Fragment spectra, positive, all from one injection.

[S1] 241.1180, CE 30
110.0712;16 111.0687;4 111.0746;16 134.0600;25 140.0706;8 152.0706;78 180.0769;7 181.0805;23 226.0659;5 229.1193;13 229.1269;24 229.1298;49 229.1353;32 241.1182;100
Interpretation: C11H17N2O4+; most likely C11H16N2O4 as [M+H]+. No structure assigned.

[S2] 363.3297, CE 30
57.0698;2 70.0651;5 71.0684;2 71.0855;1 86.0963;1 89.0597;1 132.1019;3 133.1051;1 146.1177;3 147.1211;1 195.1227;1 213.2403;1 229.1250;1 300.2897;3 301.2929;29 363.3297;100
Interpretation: Ion formula C20H44NO4+; adduct and structure open. The selected precursor is its M+1 isotope peak.

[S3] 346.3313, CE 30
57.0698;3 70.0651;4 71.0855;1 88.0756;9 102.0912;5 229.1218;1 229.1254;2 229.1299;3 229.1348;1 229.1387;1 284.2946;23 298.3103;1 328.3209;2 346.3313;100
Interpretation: Tentatively 2-[2-(2-hydroxyethoxy)ethyl-tetradecylamino]ethanol, CCCCCCCCCCCCCCN(CCO)CCOCCO or a related isomer (C20H43NO3, [M+H]+).
Chance of each structure for C20H43NO3 [M+H]+: 52% 2-[2-(2-hydroxyethoxy)ethyl-tetradecylamino]ethanol, CCCCCCCCCCCCCCN(CCO)CCOCCO; 48% other
Assigned peaks: m/z 346.3313 C20H44NO3+ precursor; m/z 328.3209 C20H42NO2+; m/z 298.3103 C19H40NO+; m/z 284.2946 C18H38NO+; m/z 102.0912 C5H12NO+; m/z 88.0756 C4H10NO+; m/z 71.0855 C5H11+; m/z 70.0651 C4H8N+; m/z 57.0698 C4H9+

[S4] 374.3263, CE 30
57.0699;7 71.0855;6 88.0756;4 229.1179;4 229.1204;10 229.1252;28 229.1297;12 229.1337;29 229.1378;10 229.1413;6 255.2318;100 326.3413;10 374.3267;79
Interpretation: Best ion formula, uncertain: C21H44NO4+.
Assigned peaks: m/z 374.3267 C21H44NO4+ precursor; m/z 255.2318 C16H31O2+; m/z 71.0855 C5H11+; m/z 57.0699 C4H9+

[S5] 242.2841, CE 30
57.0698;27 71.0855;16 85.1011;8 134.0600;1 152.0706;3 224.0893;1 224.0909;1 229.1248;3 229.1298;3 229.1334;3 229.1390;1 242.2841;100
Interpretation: Best ion formula, uncertain: C16H36N+. This spectrum alone may not be enough to confirm it.
Assigned peaks: m/z 242.2841 C16H36N+ precursor; m/z 85.1011 C6H13+; m/z 71.0855 C5H11+; m/z 57.0698 C4H9+

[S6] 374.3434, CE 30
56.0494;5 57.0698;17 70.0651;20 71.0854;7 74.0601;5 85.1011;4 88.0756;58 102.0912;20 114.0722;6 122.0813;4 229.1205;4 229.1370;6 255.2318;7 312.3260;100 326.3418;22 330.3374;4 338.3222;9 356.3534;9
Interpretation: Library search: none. No confident formula. Low-mass fragments fit 102.0912 C5H12NO+, 88.0756 C4H10NO+, 71.0854 C5H11+, 70.0651 C4H8N+, 57.0698 C4H9+, 56.0494 C3H6N+.

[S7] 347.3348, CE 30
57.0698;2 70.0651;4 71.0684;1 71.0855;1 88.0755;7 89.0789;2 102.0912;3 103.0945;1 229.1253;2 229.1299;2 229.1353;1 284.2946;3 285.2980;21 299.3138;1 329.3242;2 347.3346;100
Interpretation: Ion formula C20H44NO3+; adduct and structure open. The selected precursor is its M+1 isotope peak.

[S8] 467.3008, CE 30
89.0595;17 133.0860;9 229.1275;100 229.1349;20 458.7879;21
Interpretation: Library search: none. No confident formula. Low-mass fragments fit 133.0860 C6H13O3+, 89.0595 C4H9O2+.

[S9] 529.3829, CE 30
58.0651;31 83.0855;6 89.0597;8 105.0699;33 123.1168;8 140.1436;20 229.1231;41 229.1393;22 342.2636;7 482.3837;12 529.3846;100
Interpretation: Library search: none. No confident formula. Low-mass fragments fit 140.1436 C9H18N+, 123.1168 C9H15+, 105.0699 C8H9+, 89.0597 C4H9O2+, 83.0855 C6H11+, 58.0651 C3H8N+.

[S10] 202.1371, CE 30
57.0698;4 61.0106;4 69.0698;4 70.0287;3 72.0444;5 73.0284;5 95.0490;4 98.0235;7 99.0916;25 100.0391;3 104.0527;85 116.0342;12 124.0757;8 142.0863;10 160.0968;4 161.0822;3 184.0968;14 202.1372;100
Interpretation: C9H20N3S+; most likely C9H19N3S as [M+H]+. No structure assigned. A better scan would help confirm this.
Assigned peaks: m/z 202.1372 C9H20N3S+ precursor; m/z 104.0527 C4H10NS+; m/z 99.0916 C5H11N2+; m/z 69.0698 C5H9+; m/z 61.0106 C2H5S+; m/z 57.0698 C4H9+

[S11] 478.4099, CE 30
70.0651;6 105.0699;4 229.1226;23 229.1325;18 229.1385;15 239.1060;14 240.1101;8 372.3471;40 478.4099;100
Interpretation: Best ion formula, uncertain: C26H56NO6+.

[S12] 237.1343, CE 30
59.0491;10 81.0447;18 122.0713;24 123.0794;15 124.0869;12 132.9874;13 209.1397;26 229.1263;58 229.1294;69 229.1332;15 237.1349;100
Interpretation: Best ion formula, uncertain: C11H17N4O2+. This spectrum alone may not be enough to confirm it.

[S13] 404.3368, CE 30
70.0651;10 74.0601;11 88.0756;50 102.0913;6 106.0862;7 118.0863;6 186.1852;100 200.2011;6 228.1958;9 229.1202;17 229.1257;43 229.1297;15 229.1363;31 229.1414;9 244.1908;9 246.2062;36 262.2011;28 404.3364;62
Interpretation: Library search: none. No confident formula. Low-mass fragments fit 118.0863 C5H12NO2+, 106.0862 C4H12NO2+, 102.0913 C5H12NO+, 88.0756 C4H10NO+, 74.0601 C3H8NO+, 70.0651 C4H8N+.

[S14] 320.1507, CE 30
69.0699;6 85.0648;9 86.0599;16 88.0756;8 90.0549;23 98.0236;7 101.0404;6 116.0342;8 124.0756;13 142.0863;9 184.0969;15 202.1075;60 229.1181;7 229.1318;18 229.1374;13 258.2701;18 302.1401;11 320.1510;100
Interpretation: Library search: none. No confident formula. Neutral losses: H2O to 302.1401. Low-mass fragments fit 142.0863 C7H12NO2+, 124.0756 C7H10NO+, 116.0342 C4H6NO3+, 98.0236 C4H4NO2+, 90.0549 C3H8NO2+, 88.0756 C4H10NO+, 86.0599 C4H8NO+, 85.0648 C5H9O+, 69.0699 C5H9+.

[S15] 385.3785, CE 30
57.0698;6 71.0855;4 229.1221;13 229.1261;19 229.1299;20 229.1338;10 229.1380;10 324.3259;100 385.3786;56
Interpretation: Best ion formula, uncertain: C23H49N2O2+.
Chance of each structure for C23H48N2O2 [M+H]+: 37% N,N-dimethyl-3-(octadecanoylamino)propan-1-amine oxide, CCCCCCCCCCCCCCCCCC(=O)NCCC[N+](C)(C)[O-]; 4% CC(C)CCCCCCCCCCCCCCC(=O)NCCC[N+](C)(C)[O-]; 4% N-[3-(2-hydroxyethylamino)propyl]octadecanamide, CCCCCCCCCCCCCCCCCC(=O)NCCCNCCO; 55% other
Assigned peaks: m/z 385.3786 C23H49N2O2+ precursor; m/z 324.3259 C21H42NO+; m/z 71.0855 C5H11+; m/z 57.0698 C4H9+

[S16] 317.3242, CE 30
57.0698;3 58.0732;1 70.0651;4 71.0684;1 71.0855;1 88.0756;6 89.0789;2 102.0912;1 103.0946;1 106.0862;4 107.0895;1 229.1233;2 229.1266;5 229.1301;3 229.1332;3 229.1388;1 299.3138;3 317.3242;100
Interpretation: Ion formula C19H42NO2+; adduct and structure open. The selected precursor is its M+1 isotope peak.

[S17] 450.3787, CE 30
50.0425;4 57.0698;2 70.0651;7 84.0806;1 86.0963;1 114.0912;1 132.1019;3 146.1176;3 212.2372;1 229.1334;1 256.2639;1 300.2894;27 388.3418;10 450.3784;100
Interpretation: Tentatively CCCCCCCCCCCCN(CCOCCOCCO)CCOCCOCCO or a related isomer (C24H51NO6, [M+H]+). Class: Organonitrogen compounds. A better scan would help confirm this.
Chance of each structure for C24H51NO6 [M+H]+: 58% CCCCCCCCCCCCN(CCOCCOCCO)CCOCCOCCO; 42% other
Assigned peaks: m/z 450.3784 C24H52NO6+ precursor; m/z 388.3418 C22H46NO4+; m/z 300.2894 C18H38NO2+; m/z 212.2372 C14H30N+; m/z 146.1176 C7H16NO2+; m/z 132.1019 C6H14NO2+; m/z 86.0963 C5H12N+; m/z 84.0806 C5H10N+; m/z 70.0651 C4H8N+; m/z 57.0698 C4H9+

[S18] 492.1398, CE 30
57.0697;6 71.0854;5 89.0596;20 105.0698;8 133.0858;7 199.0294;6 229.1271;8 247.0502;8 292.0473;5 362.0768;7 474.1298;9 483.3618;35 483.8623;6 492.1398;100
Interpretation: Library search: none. No confident formula. Neutral losses: H2O to 474.1298. Low-mass fragments fit 133.0858 C6H13O3+, 105.0698 C8H9+, 89.0596 C4H9O2+, 71.0854 C5H11+, 57.0697 C4H9+.

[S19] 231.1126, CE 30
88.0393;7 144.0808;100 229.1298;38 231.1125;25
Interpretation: Tentatively COC(=O)C1Cc2c([nH]c3ccccc23)CN1 (C13H14N2O2, [M+H]+).
Chance of each structure for C13H14N2O2 [M+H]+: 51% COC(=O)C1Cc2c([nH]c3ccccc23)CN1; 49% other
Assigned peaks: m/z 231.1125 C13H15N2O2+ precursor; m/z 144.0808 C10H10N+; m/z 88.0393 C3H6NO2+

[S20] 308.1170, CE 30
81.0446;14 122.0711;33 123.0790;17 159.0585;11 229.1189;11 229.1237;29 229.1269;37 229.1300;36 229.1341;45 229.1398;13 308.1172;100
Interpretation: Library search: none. No confident formula. Low-mass fragments fit 122.0711 C6H8N3+, 81.0446 C4H5N2+.

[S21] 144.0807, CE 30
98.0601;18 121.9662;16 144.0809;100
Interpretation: Ion formula C10H10N+; adduct and structure open. May be an in-source fragment.

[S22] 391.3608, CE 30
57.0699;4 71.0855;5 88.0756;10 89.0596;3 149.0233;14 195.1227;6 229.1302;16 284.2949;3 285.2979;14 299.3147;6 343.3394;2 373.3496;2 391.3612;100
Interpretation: Ion formula C22H48NO4+; adduct and structure open. The selected precursor is its M+1 isotope peak.

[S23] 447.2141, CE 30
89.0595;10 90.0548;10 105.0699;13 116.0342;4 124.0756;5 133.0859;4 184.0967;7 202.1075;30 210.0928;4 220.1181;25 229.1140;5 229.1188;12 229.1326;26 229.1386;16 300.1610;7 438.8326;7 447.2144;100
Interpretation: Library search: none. No confident formula. Low-mass fragments fit 133.0859 C6H13O3+, 124.0756 C7H10NO+, 116.0342 C4H6NO3+, 105.0699 C8H9+, 90.0548 C3H8NO2+, 89.0595 C4H9O2+.

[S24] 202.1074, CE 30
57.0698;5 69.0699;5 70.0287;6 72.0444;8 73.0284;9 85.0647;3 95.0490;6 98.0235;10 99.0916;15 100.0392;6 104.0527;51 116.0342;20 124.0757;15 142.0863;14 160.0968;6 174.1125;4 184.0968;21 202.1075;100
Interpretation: [M+H-H2O]+ of C9H17NO5: pantothenic acid, CC(C)(CO)C(O)C(=O)NCCC(=O)O.
Chance of each structure for C9H17NO5 [M+H-H2O]+: 91% pantothenic acid, CC(C)(CO)C(O)C(=O)NCCC(=O)O; 9% other
Assigned peaks: m/z 202.1075 C9H16NO4+ precursor; m/z 184.0968 C9H14NO3+; m/z 174.1125 C8H16NO3+; m/z 160.0968 C7H14NO3+; m/z 142.0863 C7H12NO2+; m/z 124.0757 C7H10NO+; m/z 116.0342 C4H6NO3+ from *C(=O)NCCC(=O)O; m/z 100.0392 C4H6NO2+; m/z 98.0235 C4H4NO2+; m/z 95.0490 C6H7O+; m/z 85.0647 C5H9O+; m/z 73.0284 C3H5O2+; m/z 72.0444 C3H6NO+; m/z 70.0287 C3H4NO+; m/z 69.0699 C5H9+; m/z 57.0698 C4H9+

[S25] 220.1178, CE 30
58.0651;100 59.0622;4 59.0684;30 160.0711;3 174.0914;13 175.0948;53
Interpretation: C9H18NO5+; most likely C9H17NO5 as [M+H]+. No structure assigned.
Assigned peaks: m/z 58.0651 C3H8N+
